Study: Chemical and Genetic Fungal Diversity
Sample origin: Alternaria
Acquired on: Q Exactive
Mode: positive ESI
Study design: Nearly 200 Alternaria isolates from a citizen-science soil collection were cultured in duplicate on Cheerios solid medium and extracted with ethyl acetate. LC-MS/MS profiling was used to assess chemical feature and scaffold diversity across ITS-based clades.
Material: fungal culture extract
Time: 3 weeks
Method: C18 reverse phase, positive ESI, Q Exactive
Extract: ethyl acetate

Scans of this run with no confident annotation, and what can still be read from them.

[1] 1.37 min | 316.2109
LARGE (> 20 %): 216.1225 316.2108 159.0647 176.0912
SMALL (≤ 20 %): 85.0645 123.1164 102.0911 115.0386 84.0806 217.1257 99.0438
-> Tentatively COC(=O)CCC(=O)OCCN1C(C)(C)CC(O)CC1(C)C (C16H29NO5, [M+H]+).
Chance of each structure for C16H29NO5 [M+H]+: 0.66 COC(=O)CCC(=O)OCCN1C(C)(C)CC(O)CC1(C)C | 0.06 C=C(CC(=O)OC)OOCCN1C(C)(C)CC(O)CC1(C)C | 0.03 COC(=O)CCC(=O)OCCN1C(C)(C)CCC(O)C1(C)C | 0.25 not listed
Annotated peaks: 316.2108 C16H30NO5+ (precursor) | 216.1225 C10H18NO4+ loss of C6H12O | 176.0912 C7H14NO4+ loss of C9H16O | 159.0647 C7H11O4+ loss of C9H19NO | 123.1164 C9H15+ loss of C7H15NO5 | 115.0386 C5H7O3+ | 102.0911 C5H12NO+ | 99.0438 C5H7O2+ | 85.0645 C5H9O+ | 84.0806 C5H10N+

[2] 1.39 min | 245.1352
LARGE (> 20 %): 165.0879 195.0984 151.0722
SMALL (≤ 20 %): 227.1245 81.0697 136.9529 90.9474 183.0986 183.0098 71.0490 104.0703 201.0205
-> Ion formula probably C8H17N6O3+.
Chance of each structure for C8H16N6O3 [M+H]+: 0.30 COCNc1nc(NCO)nc(NCOC)n1 | 0.18 COCN(COC)c1nc(N)nc(NCO)n1 | 0.52 not listed
Annotated peaks: 227.1245 C8H15N6O2+ loss of H2O | 195.0984 C7H11N6O+ loss of CH6O2 | 183.0986 C6H11N6O+ loss of C2H6O2 | 165.0879 C6H9N6+ loss of C2H8O3 | 104.0703 C4H10NO2+ loss of C4H7N5O | 71.0490 C4H7O+ loss of C4H10N6O2

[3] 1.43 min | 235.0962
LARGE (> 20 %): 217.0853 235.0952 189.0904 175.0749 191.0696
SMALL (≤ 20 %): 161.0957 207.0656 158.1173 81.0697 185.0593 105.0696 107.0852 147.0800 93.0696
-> Ion C13H15O4+, likely [M+H]+ of C13H14O4; structure open.
Annotated peaks: 235.0952 C13H15O4+ (precursor) | 217.0853 C13H13O3+ loss of H2O | 207.0656 C11H11O4+ loss of C2H4 | 191.0696 C11H11O3+ loss of C2H4O | 189.0904 C12H13O2+ loss of CH2O2 | 185.0593 C12H9O2+ loss of CH6O2 | 175.0749 C11H11O2+ loss of C2H4O2 | 161.0957 C11H13O+ loss of C2H2O3 | 147.0800 C10H11O+ loss of C3H4O3 | 107.0852 C8H11+ loss of C5H4O4 | 105.0696 C8H9+ loss of C5H6O4 | 93.0696 C7H9+ loss of C6H6O4 | 81.0697 C6H9+ loss of C7H6O4

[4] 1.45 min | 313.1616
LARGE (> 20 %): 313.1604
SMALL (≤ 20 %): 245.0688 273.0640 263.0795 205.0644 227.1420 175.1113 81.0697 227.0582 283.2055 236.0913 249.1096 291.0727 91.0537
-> Small ions: 91.0537 C7H7+, 81.0697 C6H9+.

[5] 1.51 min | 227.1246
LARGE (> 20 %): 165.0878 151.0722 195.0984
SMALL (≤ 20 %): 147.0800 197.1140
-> Losses from the precursor: CH4O to 195.0984. Ranked ion formulas (unconfirmed): C10H20NaO4+ (83% of fragment height).

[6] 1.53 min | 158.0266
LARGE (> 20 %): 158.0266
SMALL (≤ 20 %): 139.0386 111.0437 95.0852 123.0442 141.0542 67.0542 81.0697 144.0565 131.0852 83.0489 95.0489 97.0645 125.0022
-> Ion formula probably C6H8NO2S+. This spectrum alone may not be enough to confirm it.

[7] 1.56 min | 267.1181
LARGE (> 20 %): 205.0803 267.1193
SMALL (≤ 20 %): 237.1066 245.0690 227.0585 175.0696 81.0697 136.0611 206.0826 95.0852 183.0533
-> Losses from the precursor: CH2O to 237.1066. Small ions: 81.0697 C6H9+.

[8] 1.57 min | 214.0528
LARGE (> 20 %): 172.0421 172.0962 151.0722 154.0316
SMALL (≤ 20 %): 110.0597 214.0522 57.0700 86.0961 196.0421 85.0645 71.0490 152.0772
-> Ion C9H12NO3S+, likely [M+H]+ of C9H11NO3S; structure open.
Annotated peaks: 214.0522 C9H12NO3S+ (precursor) | 196.0421 C9H10NO2S+ loss of H2O | 172.0421 C7H10NO2S+ loss of C2H2O | 154.0316 C7H8NOS+ loss of C2H4O2 | 110.0597 C6H8NO+ loss of C3H4O2S | 85.0645 C5H9O+ loss of C4H3NO2S | 71.0490 C4H7O+ loss of C5H5NO2S | 57.0700 C4H9+ loss of C5H3NO3S

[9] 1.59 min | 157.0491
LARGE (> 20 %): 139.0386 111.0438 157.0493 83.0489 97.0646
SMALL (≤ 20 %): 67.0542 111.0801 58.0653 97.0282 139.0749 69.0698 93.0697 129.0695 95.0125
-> Ion C7H9O4+, likely [M+H]+ of C7H8O4; structure open.
Annotated peaks: 157.0493 C7H9O4+ (precursor) | 139.0386 C7H7O3+ loss of H2O | 111.0438 C6H7O2+ loss of CH2O2 | 97.0282 C5H5O2+ loss of C2H4O2 | 95.0125 C5H3O2+ loss of C2H6O2 | 83.0489 C5H7O+ loss of C2H2O3 | 69.0698 C5H9+ loss of C2O4 | 67.0542 C5H7+ loss of C2H2O4

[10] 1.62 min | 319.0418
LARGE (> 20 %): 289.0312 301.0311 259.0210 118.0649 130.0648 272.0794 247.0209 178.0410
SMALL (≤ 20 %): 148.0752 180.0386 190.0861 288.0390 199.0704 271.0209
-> Likely metal adduct ion.

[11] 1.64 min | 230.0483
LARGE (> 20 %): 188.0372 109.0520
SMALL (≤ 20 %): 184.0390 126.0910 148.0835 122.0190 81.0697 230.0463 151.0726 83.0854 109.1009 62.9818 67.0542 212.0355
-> Losses from the precursor: C2H2O to 188.0372. Ranked ion formulas (unconfirmed): C9H12NO4S+ (48% of fragment height). The first would be C9H11NO4S as [M+H]+. Under C9H12NO4S+: assigned ions: 188.0372 C7H10NO3S+, 126.0910 C7H12NO+, 83.0854 C6H11+, 81.0697 C6H9+, 67.0542 C5H7+.

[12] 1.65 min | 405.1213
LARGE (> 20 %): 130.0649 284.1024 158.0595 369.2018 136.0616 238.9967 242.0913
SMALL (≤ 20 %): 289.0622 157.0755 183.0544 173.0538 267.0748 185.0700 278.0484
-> Ion C18H21N4O5S+, likely [M+H]+ of C18H20N4O5S; structure open. A better scan would help confirm this.
Annotated peaks: 289.0622 C14H13N2O3S+ loss of C4H8N2O2 | 284.1024 C15H14N3O3+ loss of C3H7NO2S | 278.0484 C13H12NO4S+ loss of C5H9N3O | 242.0913 C13H12N3O2+ loss of C5H9NO3S | 158.0595 C10H8NO+ | 157.0755 C10H9N2+ | 130.0649 C9H8N+

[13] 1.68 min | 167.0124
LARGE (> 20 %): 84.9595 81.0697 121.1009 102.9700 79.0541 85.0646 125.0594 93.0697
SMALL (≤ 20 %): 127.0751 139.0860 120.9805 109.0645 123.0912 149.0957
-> Likely inorganic or metal-containing ion. A better scan would help confirm this.

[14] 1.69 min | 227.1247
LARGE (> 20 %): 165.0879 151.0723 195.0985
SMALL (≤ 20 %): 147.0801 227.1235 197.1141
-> Losses from the precursor: CH4O to 195.0985. Ranked ion formulas (unconfirmed): C10H20NaO4+ (74% of fragment height).

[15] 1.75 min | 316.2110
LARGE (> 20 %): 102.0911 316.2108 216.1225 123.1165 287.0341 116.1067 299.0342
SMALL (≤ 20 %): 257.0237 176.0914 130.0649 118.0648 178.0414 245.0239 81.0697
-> [M+H]+ of C16H29NO5; a weak lead is COC(=O)CCC(=O)OCCN1C(C)(C)CC(O)CC1(C)C or something close to it.
Chance of each structure for C16H29NO5 [M+H]+: 0.12 COC(=O)CCC(=O)OCCN1C(C)(C)CC(O)CC1(C)C | 0.03 C=C(CC(=O)OC)OOCCN1C(C)(C)CC(O)CC1(C)C | 0.85 not listed
Annotated peaks: 316.2108 C16H30NO5+ (precursor) | 216.1225 C10H18NO4+ loss of C6H12O | 176.0914 C7H14NO4+ loss of C9H16O | 130.0649 C9H8N+ loss of C7H22O5 | 123.1165 C9H15+ loss of C7H15NO5 | 118.0648 C8H8N+ loss of C8H22O5 | 116.1067 C6H14NO+ | 102.0911 C5H12NO+ | 81.0697 C6H9+

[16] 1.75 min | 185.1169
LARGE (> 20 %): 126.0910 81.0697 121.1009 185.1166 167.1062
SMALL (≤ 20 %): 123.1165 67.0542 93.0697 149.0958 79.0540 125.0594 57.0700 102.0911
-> Ion C10H17O3+, likely [M+H]+ of C10H16O3; structure open.
Annotated peaks: 185.1166 C10H17O3+ (precursor) | 167.1062 C10H15O2+ loss of H2O | 149.0958 C10H13O+ loss of 2 H2O | 125.0594 C7H9O2+ loss of C3H8O | 123.1165 C9H15+ loss of CH2O3 | 93.0697 C7H9+ loss of C3H8O3 | 81.0697 C6H9+ loss of C4H8O3 | 79.0540 C6H7+ loss of C4H10O3 | 67.0542 C5H7+ loss of C5H10O3 | 57.0700 C4H9+ loss of C6H8O3

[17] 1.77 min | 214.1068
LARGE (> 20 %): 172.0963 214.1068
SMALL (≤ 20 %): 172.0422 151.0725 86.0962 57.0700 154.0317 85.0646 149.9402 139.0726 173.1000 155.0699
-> Ion C10H16NO4+, likely [M+H]+ of C10H15NO4; structure open.
Annotated peaks: 214.1068 C10H16NO4+ (precursor) | 172.0963 C8H14NO3+ loss of C2H2O | 155.0699 C8H11O3+ loss of C2H5NO | 86.0962 C5H12N+ loss of C5H4O4 | 85.0646 C5H9O+ loss of C5H7NO3 | 57.0700 C4H9+ loss of C6H7NO4

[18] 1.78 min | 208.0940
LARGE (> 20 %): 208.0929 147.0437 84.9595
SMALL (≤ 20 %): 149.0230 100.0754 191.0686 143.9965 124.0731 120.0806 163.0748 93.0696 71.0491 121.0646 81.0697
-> Ion formula probably C9H15NNaO3+. This ion alone may not settle the call.

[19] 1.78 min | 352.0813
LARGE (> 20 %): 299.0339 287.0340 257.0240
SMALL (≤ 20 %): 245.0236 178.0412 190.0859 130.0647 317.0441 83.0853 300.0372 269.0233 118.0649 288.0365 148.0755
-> Tentatively CC(=O)Nc1ccc(C(O)C(CO)NC(=O)C(Cl)Cl)cc1 (C13H16Cl2N2O4, [M+NH4]+). Class: Benzene and substituted derivatives.
Chance of each structure for C13H16Cl2N2O4 [M+NH4]+: 0.66 CC(=O)Nc1ccc(C(O)C(CO)NC(=O)C(Cl)Cl)cc1 | 0.03 CC(=O)Nc1cccc(C(O)C(CO)NC(=O)C(Cl)Cl)c1 (in silico) | 0.31 not listed
Annotated peaks: 317.0441 C13H15Cl2N2O3+ loss of H2O + NH3 | 299.0339 C13H13Cl2N2O2+ loss of 2 H2O + NH3 | 287.0340 C12H13Cl2N2O2+ loss of CH7NO2 | 269.0233 C12H11Cl2N2O+ loss of CH9NO3 | 257.0240 C11H11Cl2N2O+ loss of C2H9NO3 | 245.0236 C10H11Cl2N2O+ loss of C3H9NO3 | 190.0859 C11H12NO2+ loss of C2H8Cl2N2O2 | 178.0412 C10H9ClN+ loss of C3H11ClN2O4 | 148.0755 C9H10NO+ | 130.0647 C9H8N+ | 118.0649 C8H8N+ | 83.0853 C6H11+

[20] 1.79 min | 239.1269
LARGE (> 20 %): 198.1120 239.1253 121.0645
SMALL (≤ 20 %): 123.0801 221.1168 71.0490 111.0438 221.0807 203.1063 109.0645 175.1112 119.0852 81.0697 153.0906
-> Ion formula C13H19O4+; adduct and structure open.
Annotated peaks: 239.1253 C13H19O4+ (precursor) | 221.1168 C13H17O3+ loss of H2O | 203.1063 C13H15O2+ loss of 2 H2O | 175.1112 C12H15O+ loss of CH2O2 + H2O | 153.0906 C9H13O2+ loss of C4H6O2 | 123.0801 C8H11O+ loss of C5H8O3 | 121.0645 C8H9O+ loss of C5H10O3 | 119.0852 C9H11+ loss of C4H8O4 | 111.0438 C6H7O2+ loss of C7H12O2 | 109.0645 C7H9O+ loss of C6H10O3 | 81.0697 C6H9+ loss of C7H10O4 | 71.0490 C4H7O+ loss of C9H12O3

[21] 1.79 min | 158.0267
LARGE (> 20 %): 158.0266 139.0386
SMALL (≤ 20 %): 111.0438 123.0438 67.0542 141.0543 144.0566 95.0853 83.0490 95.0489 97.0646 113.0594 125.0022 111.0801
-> Ion formula probably C6H8NO2S+. This spectrum alone may not be enough to confirm it.

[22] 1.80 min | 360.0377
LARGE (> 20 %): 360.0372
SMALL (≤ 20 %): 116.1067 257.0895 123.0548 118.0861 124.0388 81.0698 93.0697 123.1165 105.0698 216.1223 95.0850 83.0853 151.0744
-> Small ions: 124.0388 C6H6NO2+, 123.1165 C9H15+, 123.0548 C6H7N2O+, 118.0861 C5H12NO2+, 116.1067 C6H14NO+, 105.0698 C8H9+, 95.0850 C7H11+, 93.0697 C7H9+, 83.0853 C6H11+, 81.0698 C6H9+.

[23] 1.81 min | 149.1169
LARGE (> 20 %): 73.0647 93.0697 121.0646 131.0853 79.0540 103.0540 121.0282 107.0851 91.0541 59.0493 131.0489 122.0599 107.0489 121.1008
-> Ion C7H17O3+, likely [M+H]+ of C7H16O3; structure open.

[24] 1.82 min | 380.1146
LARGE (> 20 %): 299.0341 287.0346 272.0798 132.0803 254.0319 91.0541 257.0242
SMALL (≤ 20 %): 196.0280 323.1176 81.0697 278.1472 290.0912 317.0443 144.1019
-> Small ions: 144.1019 C7H14NO2+, 132.0803 C9H10N+, 91.0541 C7H7+, 81.0697 C6H9+.

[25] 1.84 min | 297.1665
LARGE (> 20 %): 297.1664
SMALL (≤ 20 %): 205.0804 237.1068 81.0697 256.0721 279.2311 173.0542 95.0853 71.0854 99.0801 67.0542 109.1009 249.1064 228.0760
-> Ion formula C14H26NaO5+; adduct and structure open. This ion alone may not settle the call.
Annotated peaks: 297.1664 C14H26NaO5+ (precursor) | 109.1009 C8H13+ loss of C6H13NaO5 | 99.0801 C6H11O+ loss of C8H15NaO4 | 95.0853 C7H11+ | 81.0697 C6H9+ | 71.0854 C5H11+ | 67.0542 C5H7+

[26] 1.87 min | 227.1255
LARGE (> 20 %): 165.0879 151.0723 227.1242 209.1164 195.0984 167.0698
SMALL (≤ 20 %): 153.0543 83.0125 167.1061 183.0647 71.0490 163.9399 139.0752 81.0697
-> Losses from the precursor: CH4O to 195.0984. Small ions: 153.0543 C8H9O3+, 71.0490 C4H7O+.

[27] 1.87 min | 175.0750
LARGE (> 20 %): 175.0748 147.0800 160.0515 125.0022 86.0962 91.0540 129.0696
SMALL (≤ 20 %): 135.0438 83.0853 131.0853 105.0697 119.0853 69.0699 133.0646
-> Losses from the precursor: CO to 147.0800, C2H2O to 133.0646, CO2 to 131.0853, CH2O2 to 129.0696. Small ions: 131.0853 C10H11+, 129.0696 C10H9+, 119.0853 C9H11+, 105.0697 C8H9+, 91.0540 C7H7+, 86.0962 C5H12N+, 69.0699 C5H9+.

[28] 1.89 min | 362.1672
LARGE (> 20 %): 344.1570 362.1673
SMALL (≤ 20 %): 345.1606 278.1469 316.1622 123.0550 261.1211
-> Ion C16H25N3NaO5+, likely [M+Na]+ of C16H25N3O5; structure open. Class: Carboxylic acids and derivatives.
Annotated peaks: 362.1673 C16H25N3NaO5+ (precursor) | 344.1570 C16H23N3NaO4+ loss of H2O | 316.1622 C15H23N3NaO3+ loss of CH2O2 | 278.1469 C12H21N3NaO3+ loss of C4H4O2 | 261.1211 C12H18N2NaO3+ loss of C4H7NO2 | 123.0550 C6H7N2O+

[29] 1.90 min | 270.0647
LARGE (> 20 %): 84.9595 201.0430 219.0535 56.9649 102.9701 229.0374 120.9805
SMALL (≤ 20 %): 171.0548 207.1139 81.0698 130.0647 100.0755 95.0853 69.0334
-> Probably not a sample metabolite as such: calcium adduct ion, CaC10H16NO5+.
